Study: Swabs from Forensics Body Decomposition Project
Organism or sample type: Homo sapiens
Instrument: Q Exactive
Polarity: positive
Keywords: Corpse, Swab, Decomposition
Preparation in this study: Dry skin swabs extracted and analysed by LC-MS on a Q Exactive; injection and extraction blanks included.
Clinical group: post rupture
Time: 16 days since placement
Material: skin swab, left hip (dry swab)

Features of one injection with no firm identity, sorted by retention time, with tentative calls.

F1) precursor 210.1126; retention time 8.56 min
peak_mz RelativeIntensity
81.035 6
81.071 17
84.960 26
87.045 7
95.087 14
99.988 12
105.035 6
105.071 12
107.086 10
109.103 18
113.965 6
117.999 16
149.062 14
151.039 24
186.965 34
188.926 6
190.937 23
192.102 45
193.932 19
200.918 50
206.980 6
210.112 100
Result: Best ion formula, uncertain: C11H16NO3+. This spectrum alone may not be enough to confirm it.

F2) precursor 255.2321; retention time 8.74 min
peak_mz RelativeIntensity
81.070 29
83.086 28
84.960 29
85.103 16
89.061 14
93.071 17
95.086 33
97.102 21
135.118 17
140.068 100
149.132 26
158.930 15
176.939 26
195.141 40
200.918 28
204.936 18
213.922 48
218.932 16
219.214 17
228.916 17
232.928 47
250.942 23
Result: Best ion formula, uncertain: C16H31O2+. This scan alone may not settle the call. Much of the strong signal is not assigned to this ion.

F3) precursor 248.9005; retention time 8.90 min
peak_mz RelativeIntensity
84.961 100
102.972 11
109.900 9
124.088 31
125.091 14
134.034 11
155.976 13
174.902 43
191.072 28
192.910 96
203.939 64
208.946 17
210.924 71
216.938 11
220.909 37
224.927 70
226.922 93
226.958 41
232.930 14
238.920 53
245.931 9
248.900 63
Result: Likely inorganic or metal-containing ion. Estimated probability 0.80.

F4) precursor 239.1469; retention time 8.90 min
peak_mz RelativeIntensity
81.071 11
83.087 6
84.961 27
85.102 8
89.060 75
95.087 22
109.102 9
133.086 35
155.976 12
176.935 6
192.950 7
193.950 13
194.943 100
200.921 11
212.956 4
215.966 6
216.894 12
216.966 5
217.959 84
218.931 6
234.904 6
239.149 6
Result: Ion formula C10H23O6+; adduct and structure open. Much of the strong signal is not assigned to this ion.

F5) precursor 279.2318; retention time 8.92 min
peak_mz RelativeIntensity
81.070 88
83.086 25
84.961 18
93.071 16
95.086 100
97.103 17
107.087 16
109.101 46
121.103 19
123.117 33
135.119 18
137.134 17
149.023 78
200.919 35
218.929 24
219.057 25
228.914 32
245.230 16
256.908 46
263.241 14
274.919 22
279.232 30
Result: Best ion formula, uncertain: C18H31O2+. This scan alone may not settle the call.
